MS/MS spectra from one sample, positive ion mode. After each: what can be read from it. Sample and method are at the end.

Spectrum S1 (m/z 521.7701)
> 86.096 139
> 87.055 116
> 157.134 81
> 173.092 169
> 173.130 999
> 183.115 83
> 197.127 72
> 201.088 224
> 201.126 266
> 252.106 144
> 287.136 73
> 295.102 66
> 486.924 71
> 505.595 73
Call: Small ions: 87.055 C3H7N2O+, 86.096 C5H12N+. tR 2.6 min.

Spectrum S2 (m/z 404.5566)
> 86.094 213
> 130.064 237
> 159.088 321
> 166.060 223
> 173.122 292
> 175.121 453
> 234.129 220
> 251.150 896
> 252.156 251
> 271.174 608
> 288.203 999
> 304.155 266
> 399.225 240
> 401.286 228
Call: Small ions: 86.094 C5H12N+. Possible markers: 86.094 (leucine or isoleucine immonium). tR 2.6 min.

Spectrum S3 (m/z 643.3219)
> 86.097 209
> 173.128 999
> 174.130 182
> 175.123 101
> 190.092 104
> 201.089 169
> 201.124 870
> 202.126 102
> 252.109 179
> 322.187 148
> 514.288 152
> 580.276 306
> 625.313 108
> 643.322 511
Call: Losses from the precursor: H2O to 625.313. Small ions: 86.097 C5H12N+. Possible markers: 86.097 (leucine or isoleucine immonium). tR 2.7 min.

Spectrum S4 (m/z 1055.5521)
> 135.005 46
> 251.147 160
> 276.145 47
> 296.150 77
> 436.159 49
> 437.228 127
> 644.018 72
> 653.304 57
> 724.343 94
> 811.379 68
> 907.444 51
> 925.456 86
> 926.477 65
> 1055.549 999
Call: Tentative composition C49H75N12O14+. tR 2.8 min.

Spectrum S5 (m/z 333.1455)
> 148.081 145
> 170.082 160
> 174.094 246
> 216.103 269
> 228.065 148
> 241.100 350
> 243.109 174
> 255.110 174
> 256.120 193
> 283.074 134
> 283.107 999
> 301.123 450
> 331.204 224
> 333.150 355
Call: C17H21N2O5+; most likely C17H20N2O5 as [M+H]+. No structure assigned. This scan alone may not settle the call. tR 3.0 min.
Peak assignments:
  283.107: C16H15N2O3+ (CH6O2 lost)
  255.110: C15H15N2O2+ (C2H6O3 lost)
  228.065: C13H10NO3+
  216.103: C13H14NO2+
  170.082: C8H12NO3+

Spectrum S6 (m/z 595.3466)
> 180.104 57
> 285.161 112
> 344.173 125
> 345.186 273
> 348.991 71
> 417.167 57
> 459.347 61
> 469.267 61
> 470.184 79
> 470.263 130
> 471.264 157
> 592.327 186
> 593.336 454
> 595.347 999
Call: Tentative composition C33H45N4O6+. What was isolated is the M+2 isotope of that ion. tR 3.1 min.

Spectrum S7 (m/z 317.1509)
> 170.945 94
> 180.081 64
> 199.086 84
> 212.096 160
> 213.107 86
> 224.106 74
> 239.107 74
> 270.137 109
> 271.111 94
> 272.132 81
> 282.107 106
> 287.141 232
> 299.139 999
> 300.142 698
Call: Tentative composition C17H21N2O4+. tR 3.2 min.
Peak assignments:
  299.139: C17H19N2O3+ (H2O lost)
  287.141: C16H19N2O3+ (CH2O lost)
  239.107: C16H15O2+ (CH6N2O2 lost)
  224.106: C15H14NO+ (C2H7NO3 lost)
  199.086: C12H11N2O+
  180.081: C13H10N+

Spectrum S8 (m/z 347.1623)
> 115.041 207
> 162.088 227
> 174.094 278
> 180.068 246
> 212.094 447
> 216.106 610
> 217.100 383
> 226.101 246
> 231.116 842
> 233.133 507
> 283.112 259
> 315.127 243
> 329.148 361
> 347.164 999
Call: Losses from the precursor: H2O to 329.148. Formula candidates: C15H27N2O5S+, score 0.29. tR 3.3 min.

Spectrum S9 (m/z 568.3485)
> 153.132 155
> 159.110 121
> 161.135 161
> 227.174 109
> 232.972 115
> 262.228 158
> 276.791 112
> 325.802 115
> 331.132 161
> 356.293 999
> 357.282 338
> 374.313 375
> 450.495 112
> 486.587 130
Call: Tentative composition C30H50NO9+. tR 3.4 min.
Peak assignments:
  356.293: C24H38NO+

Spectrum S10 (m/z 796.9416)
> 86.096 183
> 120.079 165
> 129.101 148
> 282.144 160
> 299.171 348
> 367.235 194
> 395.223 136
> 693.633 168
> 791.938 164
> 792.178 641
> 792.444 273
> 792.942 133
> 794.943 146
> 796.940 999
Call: Small ions: 86.096 C5H12N+. Possible markers: 86.096 (leucine or isoleucine immonium). tR 3.5 min.

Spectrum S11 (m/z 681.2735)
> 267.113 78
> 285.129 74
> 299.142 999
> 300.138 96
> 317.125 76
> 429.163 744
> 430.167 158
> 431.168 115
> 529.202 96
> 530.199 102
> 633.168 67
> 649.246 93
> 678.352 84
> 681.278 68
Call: Formula candidates: C33H45O15+, score 0.22. tR 3.5 min.

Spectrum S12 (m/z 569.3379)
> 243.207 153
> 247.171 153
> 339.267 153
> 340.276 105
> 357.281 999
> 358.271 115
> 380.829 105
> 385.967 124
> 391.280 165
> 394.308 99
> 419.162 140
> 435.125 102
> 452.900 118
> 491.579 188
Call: Ion formula C30H49O10+; adduct and structure open. This scan alone may not settle the call. tR 3.6 min.
Peak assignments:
  391.280: C24H39O4+
  357.281: C24H37O2+
  339.267: C24H35O+
  247.171: C16H23O2+

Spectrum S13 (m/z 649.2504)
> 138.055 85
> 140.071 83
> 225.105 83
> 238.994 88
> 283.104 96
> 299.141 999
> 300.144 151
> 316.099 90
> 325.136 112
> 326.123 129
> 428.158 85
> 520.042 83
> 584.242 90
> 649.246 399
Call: Unassigned. tR 3.7 min.

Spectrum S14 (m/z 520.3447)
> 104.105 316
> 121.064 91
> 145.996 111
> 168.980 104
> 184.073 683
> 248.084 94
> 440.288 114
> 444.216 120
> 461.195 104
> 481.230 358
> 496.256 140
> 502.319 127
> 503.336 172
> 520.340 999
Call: Tentative composition C26H51NO7P+. tR 4.2 min.
Peak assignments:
  520.340: precursor
  121.064: C8H9O+
  104.105: C5H14NO+

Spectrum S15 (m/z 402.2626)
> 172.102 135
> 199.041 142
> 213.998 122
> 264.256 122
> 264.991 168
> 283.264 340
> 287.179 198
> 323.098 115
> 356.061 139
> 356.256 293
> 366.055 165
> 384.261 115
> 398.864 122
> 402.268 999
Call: Losses from the precursor: CH2O2 to 356.256. tR 4.5 min.

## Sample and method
Organism or sample type: Homo sapiens
Instrument: maXis
Preparation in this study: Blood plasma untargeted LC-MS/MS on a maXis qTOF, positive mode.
Material: blood plasma
Method: LC-MS/MS positive mode maXis
Clinical group: after antibiotics
Time: 120 min after dosing
Treatment: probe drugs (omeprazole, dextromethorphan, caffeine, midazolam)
Data set: INN - Drug Metabolism Blood
Tags: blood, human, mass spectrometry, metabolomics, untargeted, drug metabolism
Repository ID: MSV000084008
